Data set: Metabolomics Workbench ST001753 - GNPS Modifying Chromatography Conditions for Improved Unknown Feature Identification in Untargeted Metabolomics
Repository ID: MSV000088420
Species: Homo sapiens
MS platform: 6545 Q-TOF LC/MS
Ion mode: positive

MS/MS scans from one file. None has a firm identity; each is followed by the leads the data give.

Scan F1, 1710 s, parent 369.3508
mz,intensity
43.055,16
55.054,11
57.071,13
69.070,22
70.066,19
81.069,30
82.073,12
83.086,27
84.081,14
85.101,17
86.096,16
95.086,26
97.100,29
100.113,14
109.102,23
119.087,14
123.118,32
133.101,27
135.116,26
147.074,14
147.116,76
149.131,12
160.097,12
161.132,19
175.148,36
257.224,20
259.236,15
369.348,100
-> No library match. No confident formula. Fragments with one fitting formula: 161.132 C12H17+, 147.116 C11H15+, 135.116 C10H15+, 133.101 C10H13+, 109.102 C8H13+, 100.113 C6H14N+, 97.100 C7H13+, 95.086 C7H11+, 86.096 C5H12N+, 85.101 C6H13+, 84.081 C5H10N+, 83.086 C6H11+, 70.066 C4H8N+, 69.070 C5H9+, 57.071 C4H9+, 55.054 C4H7+, 43.055 C3H7+. Commonly read as 86.096 (leucine or isoleucine immonium), 84.081 (lysine or pipecolate immonium), 70.066 (proline immonium), though other structures fit.

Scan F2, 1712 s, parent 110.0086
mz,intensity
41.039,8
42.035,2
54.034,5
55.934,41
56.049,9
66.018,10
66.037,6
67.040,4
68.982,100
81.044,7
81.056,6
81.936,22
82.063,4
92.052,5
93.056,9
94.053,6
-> Reads as inorganic or metal-containing ion.

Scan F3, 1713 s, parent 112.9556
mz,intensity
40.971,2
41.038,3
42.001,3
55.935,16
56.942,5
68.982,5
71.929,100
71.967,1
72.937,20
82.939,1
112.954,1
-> Reads as inorganic or metal-containing ion.

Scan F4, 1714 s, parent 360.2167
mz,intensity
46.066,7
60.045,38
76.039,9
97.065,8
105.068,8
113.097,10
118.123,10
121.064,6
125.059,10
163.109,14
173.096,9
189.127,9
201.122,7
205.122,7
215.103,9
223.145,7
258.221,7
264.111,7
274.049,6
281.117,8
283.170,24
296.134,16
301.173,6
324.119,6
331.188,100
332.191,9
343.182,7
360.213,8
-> Best ion formula, uncertain: C21H30NO4+.
Peaks: m/z 360.213 C21H30NO4+ (precursor) | m/z 331.188 C20H27O4+ (CH3N lost) | m/z 283.170 C19H23O2+ (C2H7NO2 lost) | m/z 258.221 C18H28N+ (C3H2O4 lost) | m/z 205.122 C13H17O2+ (C8H13NO2 lost) | m/z 189.127 C13H17O+ (C8H13NO3 lost) | m/z 173.096 C12H13O+ (C9H17NO3 lost) | m/z 125.059 C7H9O2+ | m/z 121.064 C8H9O+ | m/z 118.123 C6H16NO+ | m/z 97.065 C6H9O+ | m/z 76.039 C2H6NO2+ | m/z 60.045 C2H6NO+ | m/z 46.066 C2H8N+

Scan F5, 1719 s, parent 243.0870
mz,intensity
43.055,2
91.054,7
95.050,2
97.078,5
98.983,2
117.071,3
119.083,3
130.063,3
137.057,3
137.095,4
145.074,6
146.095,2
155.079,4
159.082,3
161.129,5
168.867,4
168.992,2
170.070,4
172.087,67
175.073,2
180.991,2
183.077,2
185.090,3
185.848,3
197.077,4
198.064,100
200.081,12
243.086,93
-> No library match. No confident formula. Mass differences fit HNCO to 200.081. Fragments with one fitting formula: 91.054 C7H7+.

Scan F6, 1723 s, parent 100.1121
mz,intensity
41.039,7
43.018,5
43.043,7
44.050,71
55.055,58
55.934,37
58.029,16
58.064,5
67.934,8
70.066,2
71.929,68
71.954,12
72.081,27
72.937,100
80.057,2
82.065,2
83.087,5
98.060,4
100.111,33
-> Ion C6H14N+, likely [M+H]+ of C6H13N; structure open. Some main peaks are unassigned, so the spectrum may be mixed.

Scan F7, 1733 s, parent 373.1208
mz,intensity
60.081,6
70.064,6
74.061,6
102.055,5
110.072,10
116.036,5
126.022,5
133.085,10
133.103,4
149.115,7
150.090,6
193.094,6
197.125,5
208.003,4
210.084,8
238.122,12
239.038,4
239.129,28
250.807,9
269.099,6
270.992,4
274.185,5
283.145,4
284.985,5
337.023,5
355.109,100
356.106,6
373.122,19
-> [M+H]+ of C19H20N2O4S; best candidate, uncertain: Hydroxypioglitazone, CC(O)c1ccc(CCOc2ccc(CC3SC(=O)NC3=O)cc2)nc1.
Ranked candidates for C19H20N2O4S [M+H]+: Hydroxypioglitazone, CC(O)c1ccc(CCOc2ccc(CC3SC(=O)NC3=O)cc2)nc1: 56% | CCc1ccc(C(O)COc2ccc(CC3SC(=O)NC3=O)cc2)nc1: 30% | something else: 14%
Peaks: m/z 373.122 C19H21N2O4S+ (precursor) | m/z 355.109 C19H19N2O3S+ (H2O lost) | m/z 283.145 C17H19N2O2+ (C2H2O2S lost) | m/z 269.099 C17H17OS+ (C2H4N2O3 lost) | m/z 239.038 C11H11O4S+ (C8H10N2 lost) | m/z 238.122 C16H16NO+ (C3H5NO3S lost) | m/z 150.090 C9H12NO+ | m/z 126.022 C2H8NO3S+ | m/z 102.055 C4H8NO2+ | m/z 74.061 C3H8NO+ | m/z 70.064 C4H8N+ | m/z 60.081 C3H10N+

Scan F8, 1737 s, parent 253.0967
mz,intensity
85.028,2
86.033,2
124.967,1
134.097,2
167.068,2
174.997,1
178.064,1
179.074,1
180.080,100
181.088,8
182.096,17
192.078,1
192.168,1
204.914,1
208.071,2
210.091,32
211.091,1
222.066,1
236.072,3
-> [M+H]+ of C15H12N2O2; best candidate, uncertain: Oxcarbazepine, NC(=O)N1c2ccccc2CC(=O)c2ccccc21. Likely class: Benzazepines.
Ranked candidates for C15H12N2O2 [M+H]+: Oxcarbazepine, NC(=O)N1c2ccccc2CC(=O)c2ccccc21: 60% | Carbamazepine-10,11-epoxide, NC(=O)N1c2ccccc2C2OC2c2ccccc21: 19% | something else: 21%
Peaks: m/z 210.091 C14H12NO+ (HNCO lost) | m/z 182.096 C13H12N+ (C2HNO2 lost) | m/z 180.080 C13H10N+ (C2H3NO2 lost)

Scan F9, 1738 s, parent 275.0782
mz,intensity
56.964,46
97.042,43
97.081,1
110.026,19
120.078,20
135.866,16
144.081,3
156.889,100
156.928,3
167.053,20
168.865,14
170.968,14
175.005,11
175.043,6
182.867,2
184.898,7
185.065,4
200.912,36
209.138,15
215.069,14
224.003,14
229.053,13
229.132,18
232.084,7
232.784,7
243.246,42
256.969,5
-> Composition C15H12N2NaO2+; not identified further. This ion alone may not settle the call. Some main peaks are unassigned, so the spectrum may be mixed.

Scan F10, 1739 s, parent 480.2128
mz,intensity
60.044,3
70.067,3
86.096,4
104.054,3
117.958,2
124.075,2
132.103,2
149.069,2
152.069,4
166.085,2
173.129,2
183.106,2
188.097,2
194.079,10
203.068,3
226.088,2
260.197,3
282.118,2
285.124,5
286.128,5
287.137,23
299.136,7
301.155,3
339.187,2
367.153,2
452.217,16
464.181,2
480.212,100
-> Ion C26H30N3O6+, likely [M+H]+ of C26H29N3O6; structure open. This scan alone may not settle the call.
Ranked candidates for C26H29N3O6 [M+H]+: C=CC1=C(C)C(=O)NC1=Cc1[nH]c(Cc2[nH]c(C=O)c(C)c2CCC(=O)O)c(CCC(=O)O)c1C: 27% | C=CC1=C(C)C(=Cc2[nH]c(Cc3[nH]c(C=O)c(C)c3CCC(=O)O)c(CCC(=O)O)c2C)NC1=O: 17% | something else: 56%
Peaks: m/z 480.212 C26H30N3O6+ (precursor) | m/z 464.181 C25H26N3O6+ (CH4 lost) | m/z 452.217 C25H30N3O5+ (CO lost) | m/z 367.153 C22H23O5+ (C4H7N3O lost) | m/z 339.187 C24H23N2+ (C2H7NO6 lost) | m/z 301.155 C17H21N2O3+ (C9H9NO3 lost) | m/z 287.137 C16H19N2O3+ (C10H11NO3 lost) | m/z 286.128 C13H20NO6+ (C13H10N2 lost) | m/z 285.124 C16H17N2O3+ (C10H13NO3 lost) | m/z 173.129 C8H17N2O2+ | m/z 166.085 C9H12NO2+ | m/z 152.069 C8H10NO2+ | m/z 124.075 C7H10NO+ | m/z 86.096 C5H12N+ | m/z 60.044 C2H6NO+

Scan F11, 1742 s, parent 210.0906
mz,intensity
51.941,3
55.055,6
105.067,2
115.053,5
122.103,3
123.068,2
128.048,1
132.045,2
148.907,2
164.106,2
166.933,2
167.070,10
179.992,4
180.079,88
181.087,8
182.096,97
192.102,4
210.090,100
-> Ion C14H12NO+, likely [M+H]+ of C14H11NO; structure open.
Ranked candidates for C14H11NO [M+H]+: 9,10-dihydroacridine-9-carbaldehyde, O=CC1c2ccccc2Nc2ccccc21: 13% | 6,11-dihydrobenzo[b][1]benzazepin-5-one, O=C1Cc2ccccc2Nc2ccccc21: 3% | something else: 84%
Peaks: m/z 210.090 C14H12NO+ (precursor) | m/z 182.096 C13H12N+ (CO lost) | m/z 180.079 C13H10N+ (CH2O lost) | m/z 55.055 C4H7+ (C10H5NO lost)

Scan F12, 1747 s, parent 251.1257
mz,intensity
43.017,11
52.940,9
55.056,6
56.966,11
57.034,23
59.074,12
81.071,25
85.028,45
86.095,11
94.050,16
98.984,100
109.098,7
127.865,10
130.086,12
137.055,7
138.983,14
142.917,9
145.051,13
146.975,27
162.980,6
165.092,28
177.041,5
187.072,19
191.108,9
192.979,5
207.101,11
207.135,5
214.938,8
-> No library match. No confident formula. Fragments with one fitting formula: 86.095 C5H12N+, 85.028 C4H5O2+, 57.034 C3H5O+, 43.017 C2H3O+.

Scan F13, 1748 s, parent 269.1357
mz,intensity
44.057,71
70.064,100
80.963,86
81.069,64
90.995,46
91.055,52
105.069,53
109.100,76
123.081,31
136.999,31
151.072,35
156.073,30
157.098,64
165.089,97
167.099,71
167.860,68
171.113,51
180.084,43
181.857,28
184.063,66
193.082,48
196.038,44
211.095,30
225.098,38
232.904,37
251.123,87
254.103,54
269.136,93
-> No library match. No confident formula. Fragments with one fitting formula: 105.069 C8H9+, 91.055 C7H7+, 70.064 C4H8N+. Commonly read as 91.055 (benzyl or tropylium), 70.064 (proline immonium), though other structures fit.

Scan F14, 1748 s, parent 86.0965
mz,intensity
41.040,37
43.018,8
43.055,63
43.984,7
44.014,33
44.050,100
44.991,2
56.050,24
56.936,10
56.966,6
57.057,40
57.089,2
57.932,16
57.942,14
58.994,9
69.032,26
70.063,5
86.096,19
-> Best ion formula, uncertain: C5H12N+. The call may need more than this one scan.
Peaks: m/z 86.096 C5H12N+ (precursor) | m/z 56.050 C3H6N+ (C2H6 lost) | m/z 44.050 C2H6N+ (C3H6 lost) | m/z 43.055 C3H7+ (C2H5N lost) | m/z 41.040 C3H5+ (C2H7N lost)

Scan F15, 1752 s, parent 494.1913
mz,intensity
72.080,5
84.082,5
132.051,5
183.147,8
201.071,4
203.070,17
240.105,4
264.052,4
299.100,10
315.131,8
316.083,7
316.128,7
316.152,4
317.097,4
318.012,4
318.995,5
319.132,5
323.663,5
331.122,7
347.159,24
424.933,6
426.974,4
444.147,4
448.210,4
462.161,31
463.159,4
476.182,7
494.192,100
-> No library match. No confident formula. Mass differences fit H2O to 476.182. Fragments with one fitting formula: 84.082 C5H10N+, 72.080 C4H10N+.

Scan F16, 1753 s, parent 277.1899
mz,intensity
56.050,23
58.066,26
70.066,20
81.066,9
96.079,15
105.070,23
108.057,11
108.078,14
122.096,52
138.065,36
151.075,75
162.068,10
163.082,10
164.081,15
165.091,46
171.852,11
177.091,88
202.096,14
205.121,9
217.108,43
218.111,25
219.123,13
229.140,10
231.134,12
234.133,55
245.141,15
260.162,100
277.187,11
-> Best ion formula, uncertain: C16H25N2O2+.
Peaks: m/z 245.141 C15H19NO2+• | m/z 217.108 C13H15NO2+• | m/z 205.121 C13H17O2+ (C3H8N2 lost) | m/z 177.091 C11H13O2+ (C5H12N2 lost) | m/z 165.091 C10H13O2+ (C6H12N2 lost) | m/z 151.075 C9H11O2+ (C7H14N2 lost) | m/z 122.096 C8H12N+ (C8H13NO2 lost) | m/z 108.057 C7H8O+• | m/z 105.070 C8H9+ (C8H16N2O2 lost) | m/z 96.079 C6H10N+ (C10H15NO2 lost) | m/z 70.066 C4H8N+ | m/z 58.066 C3H8N+ | m/z 56.050 C3H6N+

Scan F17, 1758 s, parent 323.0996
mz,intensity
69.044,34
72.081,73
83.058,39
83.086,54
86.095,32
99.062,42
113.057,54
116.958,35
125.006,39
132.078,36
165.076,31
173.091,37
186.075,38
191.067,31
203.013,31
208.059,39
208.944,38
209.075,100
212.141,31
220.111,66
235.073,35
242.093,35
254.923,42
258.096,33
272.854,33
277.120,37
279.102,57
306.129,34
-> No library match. No confident formula. Fragments with one fitting formula: 86.095 C5H12N+, 83.086 C6H11+, 72.081 C4H10N+, 69.044 C3H5N2+. Commonly read as 86.095 (leucine or isoleucine immonium), though other structures fit.

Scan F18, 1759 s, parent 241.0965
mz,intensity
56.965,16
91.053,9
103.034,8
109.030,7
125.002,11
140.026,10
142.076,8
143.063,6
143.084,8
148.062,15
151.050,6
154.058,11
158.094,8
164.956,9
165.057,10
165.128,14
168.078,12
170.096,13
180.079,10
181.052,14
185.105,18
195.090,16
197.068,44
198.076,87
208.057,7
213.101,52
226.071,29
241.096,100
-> Composition C14H13N2O2+; not identified further. Some main peaks are unassigned, so the spectrum may be mixed.

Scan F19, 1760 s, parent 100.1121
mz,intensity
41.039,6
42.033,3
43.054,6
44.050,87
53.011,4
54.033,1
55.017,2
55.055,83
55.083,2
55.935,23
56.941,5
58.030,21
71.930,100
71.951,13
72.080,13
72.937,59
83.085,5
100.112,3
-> Ion C6H14N+, likely [M+H]+ of C6H13N; structure open. Some main peaks are unassigned, so the spectrum may be mixed.
